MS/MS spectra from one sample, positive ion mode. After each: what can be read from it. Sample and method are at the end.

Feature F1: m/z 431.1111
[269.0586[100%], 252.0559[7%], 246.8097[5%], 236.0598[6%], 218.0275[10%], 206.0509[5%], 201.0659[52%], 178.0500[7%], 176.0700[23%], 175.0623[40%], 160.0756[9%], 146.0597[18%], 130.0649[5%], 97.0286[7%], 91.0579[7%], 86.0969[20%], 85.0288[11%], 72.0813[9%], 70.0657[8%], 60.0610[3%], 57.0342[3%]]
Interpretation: Mass differences fit C6H10O5 to 269.0586. Small ions: 97.0286 C5H5O2+, 86.0969 C5H12N+, 85.0288 C4H5O2+, 72.0813 C4H10N+, 70.0657 C4H8N+. RT = 4.5 min

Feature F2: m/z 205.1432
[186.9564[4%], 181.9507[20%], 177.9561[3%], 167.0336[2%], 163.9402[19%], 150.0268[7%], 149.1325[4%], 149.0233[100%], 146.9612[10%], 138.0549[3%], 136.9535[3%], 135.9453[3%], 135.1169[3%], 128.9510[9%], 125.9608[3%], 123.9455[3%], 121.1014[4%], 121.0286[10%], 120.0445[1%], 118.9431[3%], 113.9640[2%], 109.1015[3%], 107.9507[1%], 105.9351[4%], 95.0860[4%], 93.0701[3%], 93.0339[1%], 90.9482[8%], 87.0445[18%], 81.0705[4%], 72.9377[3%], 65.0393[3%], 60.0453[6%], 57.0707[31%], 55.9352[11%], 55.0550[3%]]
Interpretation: Tentative composition C10H21O4+. Much of the strong signal is not assigned to this ion. RT = 3.5 min

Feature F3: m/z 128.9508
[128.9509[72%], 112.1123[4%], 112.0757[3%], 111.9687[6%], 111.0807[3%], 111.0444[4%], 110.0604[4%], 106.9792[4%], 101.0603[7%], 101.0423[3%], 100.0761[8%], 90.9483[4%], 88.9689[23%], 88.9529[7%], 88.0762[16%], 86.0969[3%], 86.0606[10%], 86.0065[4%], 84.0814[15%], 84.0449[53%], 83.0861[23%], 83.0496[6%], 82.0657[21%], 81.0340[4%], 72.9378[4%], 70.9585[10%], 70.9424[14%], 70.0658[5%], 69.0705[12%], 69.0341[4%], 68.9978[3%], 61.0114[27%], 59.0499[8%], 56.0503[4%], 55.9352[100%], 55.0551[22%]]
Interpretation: Not annotated. RT = 1.8 min

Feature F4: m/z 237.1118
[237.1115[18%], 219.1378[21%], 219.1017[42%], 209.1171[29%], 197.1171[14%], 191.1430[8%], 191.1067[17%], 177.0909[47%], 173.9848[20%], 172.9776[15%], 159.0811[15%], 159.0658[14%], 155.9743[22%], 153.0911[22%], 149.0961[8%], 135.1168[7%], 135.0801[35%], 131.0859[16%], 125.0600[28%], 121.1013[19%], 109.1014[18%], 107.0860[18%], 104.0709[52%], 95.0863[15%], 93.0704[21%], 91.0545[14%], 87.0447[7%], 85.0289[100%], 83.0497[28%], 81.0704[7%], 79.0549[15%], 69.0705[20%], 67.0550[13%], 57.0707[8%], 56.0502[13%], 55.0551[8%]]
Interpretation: Mass differences fit H2O to 219.1017, CO to 209.1171, CH2O2 to 191.1067, C2H4O2 to 177.0909. Assigned ions: 219.1017 C13H15O3+, 177.0909 C11H13O2+, 135.0801 C9H11O+, 85.0289 C4H5O2+. Likely formula C13H16O4 ([M+H]+, ion C13H17O4+). (p = 0.87). RT = 5.6 min

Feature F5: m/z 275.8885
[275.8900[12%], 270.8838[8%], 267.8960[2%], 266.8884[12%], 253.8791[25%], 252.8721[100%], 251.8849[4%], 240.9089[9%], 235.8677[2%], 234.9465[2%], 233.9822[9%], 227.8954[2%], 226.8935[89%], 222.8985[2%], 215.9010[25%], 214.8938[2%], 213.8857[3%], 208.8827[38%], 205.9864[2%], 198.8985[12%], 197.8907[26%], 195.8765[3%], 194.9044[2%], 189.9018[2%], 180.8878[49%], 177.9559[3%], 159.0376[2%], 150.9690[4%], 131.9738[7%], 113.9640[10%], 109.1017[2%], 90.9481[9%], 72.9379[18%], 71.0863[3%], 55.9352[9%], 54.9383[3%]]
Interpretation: Likely inorganic or metal-containing ion. (p = 0.80). RT = 3.0 min

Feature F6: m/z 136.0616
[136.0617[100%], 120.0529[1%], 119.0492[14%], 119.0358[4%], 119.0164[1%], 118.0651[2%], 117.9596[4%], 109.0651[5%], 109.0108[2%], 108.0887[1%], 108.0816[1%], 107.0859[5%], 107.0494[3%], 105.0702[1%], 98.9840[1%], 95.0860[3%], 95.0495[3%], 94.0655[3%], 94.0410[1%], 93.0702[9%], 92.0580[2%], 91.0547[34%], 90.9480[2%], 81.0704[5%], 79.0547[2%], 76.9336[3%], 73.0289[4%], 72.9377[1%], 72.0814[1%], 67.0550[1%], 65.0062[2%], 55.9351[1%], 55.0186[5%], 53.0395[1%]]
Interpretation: Mass differences fit NH3 to 119.0358. Tentative composition C5H6N5+. RT = 1.2 min

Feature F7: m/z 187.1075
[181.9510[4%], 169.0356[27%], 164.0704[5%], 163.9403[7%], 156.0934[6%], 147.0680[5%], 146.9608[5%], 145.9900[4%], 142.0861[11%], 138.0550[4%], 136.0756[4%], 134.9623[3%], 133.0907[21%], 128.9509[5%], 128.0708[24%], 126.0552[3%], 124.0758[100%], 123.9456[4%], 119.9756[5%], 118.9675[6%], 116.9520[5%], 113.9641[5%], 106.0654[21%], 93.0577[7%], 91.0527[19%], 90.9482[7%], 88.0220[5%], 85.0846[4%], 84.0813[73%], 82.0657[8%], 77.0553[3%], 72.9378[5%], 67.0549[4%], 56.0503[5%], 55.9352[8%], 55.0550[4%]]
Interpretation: Mass differences fit CH3NO to 142.0861. Likely formula C8H14N2O3 ([M+H]+, ion C8H15N2O3+). (p = 0.88). RT = 1.1 min.
Candidates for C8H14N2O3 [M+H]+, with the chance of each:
2-amino-6-(2-oxoethenylamino)hexanoic acid, NC(CCCCNC=C=O)C(=O)O (0.10)
not listed (0.90)

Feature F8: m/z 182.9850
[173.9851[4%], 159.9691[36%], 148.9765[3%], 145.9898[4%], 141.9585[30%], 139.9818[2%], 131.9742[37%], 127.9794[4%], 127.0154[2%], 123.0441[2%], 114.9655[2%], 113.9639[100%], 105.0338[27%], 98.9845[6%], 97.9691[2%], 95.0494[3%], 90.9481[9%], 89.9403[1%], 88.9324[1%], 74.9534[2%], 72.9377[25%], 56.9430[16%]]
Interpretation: Likely inorganic or metal-containing ion. (p = 0.80). RT = 2.3 min

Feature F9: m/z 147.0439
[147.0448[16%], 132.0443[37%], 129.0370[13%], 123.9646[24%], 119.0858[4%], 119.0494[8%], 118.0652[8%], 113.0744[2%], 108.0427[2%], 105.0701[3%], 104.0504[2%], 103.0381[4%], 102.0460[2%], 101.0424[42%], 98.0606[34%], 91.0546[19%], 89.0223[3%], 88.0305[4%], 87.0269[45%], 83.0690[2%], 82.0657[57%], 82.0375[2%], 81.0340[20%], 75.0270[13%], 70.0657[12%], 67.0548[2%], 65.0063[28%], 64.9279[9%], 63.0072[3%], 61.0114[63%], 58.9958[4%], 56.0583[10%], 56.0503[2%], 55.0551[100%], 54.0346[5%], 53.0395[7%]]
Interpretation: Small ions: 98.0606 C5H8NO+, 91.0546 C7H7+, 82.0657 C5H8N+, 81.0340 C5H5O+, 70.0657 C4H8N+. RT = 5.7 min

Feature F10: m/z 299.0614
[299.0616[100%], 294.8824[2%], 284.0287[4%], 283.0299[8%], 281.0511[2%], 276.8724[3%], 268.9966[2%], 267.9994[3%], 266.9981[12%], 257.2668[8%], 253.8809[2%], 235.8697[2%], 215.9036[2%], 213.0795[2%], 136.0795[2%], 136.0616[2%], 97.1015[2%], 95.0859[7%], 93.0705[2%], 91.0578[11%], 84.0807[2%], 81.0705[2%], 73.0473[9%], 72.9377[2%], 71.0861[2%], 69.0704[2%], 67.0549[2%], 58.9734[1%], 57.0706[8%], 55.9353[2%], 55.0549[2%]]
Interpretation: Likely iron adduct ion: FeC9H23O5S+. (p = 0.63). RT = 4.0 min

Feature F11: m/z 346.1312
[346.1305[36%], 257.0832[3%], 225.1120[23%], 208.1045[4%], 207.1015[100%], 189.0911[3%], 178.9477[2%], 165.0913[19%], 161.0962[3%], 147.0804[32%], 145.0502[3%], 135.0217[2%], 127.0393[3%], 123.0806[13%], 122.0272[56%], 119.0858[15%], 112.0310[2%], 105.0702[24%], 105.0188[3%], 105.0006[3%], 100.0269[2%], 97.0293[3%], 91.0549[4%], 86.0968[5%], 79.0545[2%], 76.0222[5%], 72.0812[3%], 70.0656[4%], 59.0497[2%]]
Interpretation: Peaks explained: 207.1015 C12H15O3+, 147.0804 C10H11O+, 122.0272 C3H8NO2S+. Likely formula C15H23NO6S ([M+H]+, ion C15H24NO6S+). (p = 0.74). RT = 4.6 min

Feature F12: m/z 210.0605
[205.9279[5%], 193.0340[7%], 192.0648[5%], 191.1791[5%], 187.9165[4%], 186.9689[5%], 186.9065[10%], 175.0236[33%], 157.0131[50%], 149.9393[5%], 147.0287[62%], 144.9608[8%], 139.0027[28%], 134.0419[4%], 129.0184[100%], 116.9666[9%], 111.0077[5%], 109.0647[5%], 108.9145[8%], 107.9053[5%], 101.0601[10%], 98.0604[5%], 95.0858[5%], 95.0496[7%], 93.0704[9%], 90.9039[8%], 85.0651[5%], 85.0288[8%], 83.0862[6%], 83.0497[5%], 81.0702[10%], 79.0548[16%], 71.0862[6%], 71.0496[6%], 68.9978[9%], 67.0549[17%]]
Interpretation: Mass differences fit H2O + NH3 to 175.0236. Likely Citric acid, O=C(O)CC(O)(CC(=O)O)C(=O)O (C6H8O7, [M+NH4]+). Likely class: Carboxylic acids and derivatives. (p = 0.87). RT = 1.5 min.
Candidates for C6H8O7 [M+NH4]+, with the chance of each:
Citric acid, O=C(O)CC(O)(CC(=O)O)C(=O)O (0.87)
not listed (0.13)

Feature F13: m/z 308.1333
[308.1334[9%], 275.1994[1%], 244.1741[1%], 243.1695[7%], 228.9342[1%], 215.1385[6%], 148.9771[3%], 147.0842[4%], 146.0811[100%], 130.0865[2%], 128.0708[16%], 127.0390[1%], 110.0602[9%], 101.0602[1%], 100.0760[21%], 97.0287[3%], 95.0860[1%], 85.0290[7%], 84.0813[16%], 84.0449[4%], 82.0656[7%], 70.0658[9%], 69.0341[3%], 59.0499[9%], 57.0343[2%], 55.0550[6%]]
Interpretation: Mass differences fit C6H10O5 to 146.0811, C6H12O6 to 128.0708. Likely formula C12H21NO8 ([M+H]+, ion C12H22NO8+). (p = 0.89). RT = 4.0 min

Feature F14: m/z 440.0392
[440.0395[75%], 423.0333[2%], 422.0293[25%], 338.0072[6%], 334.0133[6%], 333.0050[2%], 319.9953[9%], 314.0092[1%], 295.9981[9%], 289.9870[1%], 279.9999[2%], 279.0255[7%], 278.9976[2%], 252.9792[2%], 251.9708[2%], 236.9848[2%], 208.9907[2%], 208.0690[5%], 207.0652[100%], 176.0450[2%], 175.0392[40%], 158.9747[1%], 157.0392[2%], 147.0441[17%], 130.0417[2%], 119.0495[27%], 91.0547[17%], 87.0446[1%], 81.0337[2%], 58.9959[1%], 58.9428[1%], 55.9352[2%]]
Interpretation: Mass differences fit H2O to 422.0293. Small ions: 91.0547 C7H7+. Tentative formulas, best first: C16H14N3O10S+ 0.43. RT = 5.0 min

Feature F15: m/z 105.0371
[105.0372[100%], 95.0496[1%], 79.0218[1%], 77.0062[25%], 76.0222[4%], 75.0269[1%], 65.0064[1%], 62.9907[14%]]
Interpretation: Mass differences fit C2H4 to 77.0062, C3H6 to 62.9907. Fragment formulas: 77.0062 C2H5OS+, 75.0269 C3H7S+, 62.9907 CH3OS+. Likely formula C4H8OS ([M+H]+, ion C4H9OS+). (p = 0.88). RT = 5.1 min.
Candidates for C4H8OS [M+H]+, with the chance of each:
tetrahydrothiophene 1-oxide, O=S1CCCC1 (0.38)
not listed (0.62)

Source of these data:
Study design: Arabidopsis Col-0 plants were locally inoculated with avirulent or virulent Pseudomonas syringae, or MgCl2 as control, to induce systemic acquired resistance. Metabolomics of local infected leaves and uninfected distal leaves was compared.
Run details: run type: pooled QC
Dataset: MetaboLights MTBLS1550 - GNPS Metabolomics analysis identifies metabolites associated with systemic acquired resistance in Arabidopsis
MassIVE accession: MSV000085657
